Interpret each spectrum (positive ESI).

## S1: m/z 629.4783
55.055 / 3630 C4H7+, 67.055 / 9999 C5H7+, 69.071 / 3520 C5H9+, 79.055 / 4929 C6H7+,
81.071 / 9179 C6H9+, 91.055 / 4460 C7H7+, 93.071 / 6039 C7H9+, 95.086 / 6371 C7H11+,
105.070 / 4030 C8H9+, 109.102 / 2990 C8H13+, 119.086 / 3879 C9H11+, 131.086 / 3039 C10H11+,
611.468 / 4909, 629.479 / 7900 precursor
Which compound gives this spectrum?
Best ion formula, uncertain: C37H66NaO6+. This spectrum alone may not be enough to confirm it. Confidence 0.50. CE 27.5.

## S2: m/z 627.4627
67.055 / 8700 C5H7+, 71.086 / 6591 C5H11+, 79.055 / 7211 C6H7+, 81.071 / 9999 C6H9+,
91.055 / 7768 C7H7+, 93.070 / 7489 C7H9+, 95.086 / 5390 C7H11+, 105.070 / 6557 C8H9+,
107.086 / 4729 C8H11+, 119.086 / 5331 C9H11+, 131.086 / 3969 C10H11+, 145.102 / 3969 C11H13+,
609.451 / 6259 C39H61O5+ (H2O lost), 627.465 / 9398 precursor
What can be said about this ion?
Best ion formula, uncertain: C39H63O6+. CE 27.5.

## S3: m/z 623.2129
81.034 / 730 C5H5O+, 121.029 / 9999 C7H5O2+, 137.060 / 5888 C8H9O2+, 139.039 / 800 C7H7O3+,
161.060 / 880 C10H9O2+, 175.076 / 1999 C11H11O2+, 187.076 / 580 C12H11O2+, 219.081 / 620 C16H11O+,
251.107 / 700 C17H15O2+, 265.070 / 800, 279.102 / 520 C18H15O3+, 291.101 / 840 C19H15O3+,
311.128 / 1390 C19H19O4+, 323.128 / 980 C20H19O4+
Annotation?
Best ion formula, uncertain: C33H35O12+. Confidence 0.82. CE 27.5.

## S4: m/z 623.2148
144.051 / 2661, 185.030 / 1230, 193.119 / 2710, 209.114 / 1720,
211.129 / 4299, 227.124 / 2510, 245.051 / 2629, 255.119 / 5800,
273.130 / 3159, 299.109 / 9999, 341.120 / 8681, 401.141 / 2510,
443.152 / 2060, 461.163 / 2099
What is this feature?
Losses from the precursor: C6H10O5 to 461.163, C6H12O6 to 443.152, C12H20O10 to 299.109. No formula scored well. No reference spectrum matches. CE 27.5.

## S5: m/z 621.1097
153.018 / 550 C7H5O4+, 287.055 / 9999 C15H11O6+
What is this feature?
Best ion formula, uncertain: C27H25O17+. Class: Flavonoids. Confidence 0.86. CE 27.5.
Structure candidates, most likely first: Cyanidin 3-(3'',6''-dimalonylglucoside), O=C(O)CC(=O)OCC1OC(Oc2cc3c(O)cc(O)cc3[o+]c2-c2ccc(O)c(O)c2)C(O)C(OC(=O)CC(=O)O)C1O as [M]+: 0.19 | O=C(O)CC(=O)OCC1OC(Oc2cc3c(O)cc(=O)cc-3oc2-c2ccc(O)c(O)c2)C(O)C(OC(=O)CC(=O)O)C1O as [M+H]+: 0.04 | other: 0.77

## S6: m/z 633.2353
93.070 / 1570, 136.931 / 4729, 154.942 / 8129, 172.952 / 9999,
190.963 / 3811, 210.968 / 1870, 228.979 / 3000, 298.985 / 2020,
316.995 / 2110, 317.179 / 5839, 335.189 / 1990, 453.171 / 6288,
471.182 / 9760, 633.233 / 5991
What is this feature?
Losses from the precursor: C6H10O5 to 471.182, C6H12O6 to 453.171. Low-mass fragments fit 93.070 C7H9+. No formula scored well. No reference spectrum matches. CE 27.5.

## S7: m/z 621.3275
55.055 / 2790 C4H7+, 67.055 / 3689 C5H7+, 79.055 / 4089 C6H7+, 81.034 / 9999 C5H5O+,
81.071 / 3899 C6H9+, 91.055 / 4980 C7H7+, 93.071 / 2700 C7H9+, 95.050 / 5009 C6H7O+,
105.070 / 3010 C8H9+, 119.086 / 2680 C9H11+, 147.044 / 2510 C9H7O2+, 193.123 / 3449 C12H17O2+,
211.133 / 3010 C12H19O3+, 621.326 / 3969 precursor
Which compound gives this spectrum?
Best ion formula, uncertain: C33H49O11+. Confidence 0.77. CE 27.5.

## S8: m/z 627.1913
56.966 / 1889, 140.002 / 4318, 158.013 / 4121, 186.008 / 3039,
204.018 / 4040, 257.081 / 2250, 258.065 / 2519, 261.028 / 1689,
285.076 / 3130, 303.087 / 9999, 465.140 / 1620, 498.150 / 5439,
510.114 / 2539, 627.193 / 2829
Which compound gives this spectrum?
Losses from the precursor: C5H7NO3 to 498.150, C6H10O5 to 465.140, C12H20O10 to 303.087. No formula scored well. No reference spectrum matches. CE 27.5.

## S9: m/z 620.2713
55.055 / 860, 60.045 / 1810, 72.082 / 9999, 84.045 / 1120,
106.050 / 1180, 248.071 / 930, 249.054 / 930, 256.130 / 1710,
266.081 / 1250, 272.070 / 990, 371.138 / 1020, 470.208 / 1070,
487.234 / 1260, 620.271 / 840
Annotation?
Low-mass fragments fit 106.050 C3H8NO3+. No formula scored well. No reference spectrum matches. CE 27.5.

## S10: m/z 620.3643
55.055 / 4670 C4H7+, 67.055 / 2320 C5H7+, 79.055 / 2070 C6H7+, 83.086 / 3420 C6H11+,
97.102 / 8739 C7H13+, 107.086 / 2549 C8H11+, 125.096 / 8110 C8H13O+, 153.091 / 2240 C9H13O2+,
189.112 / 4689 C9H17O4+, 227.128 / 9999 C12H19O4+, 397.223 / 6191 C21H33O7+, 415.233 / 7240 C21H35O8+,
567.316 / 2571 C30H47O10+ (2 H2O + NH3 lost), 585.327 / 2529 C30H49O11+ (H2O + NH3 lost)
Best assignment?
Best ion formula, uncertain: C30H54NO12+. CE 27.5.

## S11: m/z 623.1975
257.045 / 410 C14H9O5+, 272.068 / 950, 300.063 / 3859 C16H12O6+•, 315.086 / 9999 C17H15O6+
What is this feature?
Tentatively COc1ccc(-c2cc(=O)c3c(O)c(OC)c(OC4OC(CO)C(O)C(O)C4OC4OC(C)C(O)C(O)C4O)cc3o2)cc1 or a related isomer (C29H34O15, [M+H]+). Confidence 0.64. CE 27.5.

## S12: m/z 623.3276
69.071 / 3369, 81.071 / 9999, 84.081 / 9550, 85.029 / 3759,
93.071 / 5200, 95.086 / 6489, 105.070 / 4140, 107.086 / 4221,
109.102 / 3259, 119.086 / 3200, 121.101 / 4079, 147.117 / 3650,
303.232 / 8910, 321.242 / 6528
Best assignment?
Low-mass fragments fit 147.117 C11H15+, 121.101 C9H13+, 119.086 C9H11+, 109.102 C8H13+, 107.086 C8H11+, 105.070 C8H9+, 95.086 C7H11+, 93.071 C7H9+, 85.029 C4H5O2+, 84.081 C5H10N+. No formula scored well. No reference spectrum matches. CE 27.5.

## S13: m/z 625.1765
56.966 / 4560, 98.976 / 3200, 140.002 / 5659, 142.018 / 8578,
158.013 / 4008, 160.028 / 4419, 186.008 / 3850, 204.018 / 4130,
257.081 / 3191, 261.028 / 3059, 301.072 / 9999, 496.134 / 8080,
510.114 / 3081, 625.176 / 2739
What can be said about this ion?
Losses from the precursor: C5H7NO3 to 496.134, C12H20O10 to 301.072. No formula scored well. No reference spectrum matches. CE 27.5.

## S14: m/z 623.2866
419.229 / 310 C21H31N4O5+, 431.178 / 240 C29H23N2O2+ (C7H16N2O4 lost), 433.202 / 540 C27H29O5+ (C9H10N4O lost), 445.199 / 350,
447.218 / 350, 458.209 / 520 C27H28N3O4+ (C9H11NO2 lost), 459.218 / 440, 460.228 / 370 C32H30NO2+ (C4H9N3O4 lost),
518.231 / 430 C29H32N3O6+ (C7H7N lost), 533.256 / 610 C33H33N4O3+ (C3H6O3 lost), 545.256 / 280 C34H33N4O3+ (C2H6O3 lost), 563.265 / 420 C34H35N4O4+ (C2H4O2 lost),
605.276 / 980 C36H37N4O5+ (H2O lost), 623.287 / 9999 precursor
Annotation?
Best ion formula, uncertain: C36H39N4O6+. Confidence 0.63. CE 27.5.

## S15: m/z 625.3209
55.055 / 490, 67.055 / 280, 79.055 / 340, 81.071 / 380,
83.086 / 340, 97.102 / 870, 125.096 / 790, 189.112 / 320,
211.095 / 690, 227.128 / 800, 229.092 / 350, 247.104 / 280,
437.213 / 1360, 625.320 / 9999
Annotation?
Low-mass fragments fit 125.096 C8H13O+, 97.102 C7H13+, 83.086 C6H11+, 81.071 C6H9+. No formula scored well. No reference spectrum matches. CE 27.5.

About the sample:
Organism listed for the study: Juncus setchuensis
MS platform: Q Exactive
Study: Reference metabolome of Juncus setchuensis, several tissues, redundant spectra removed
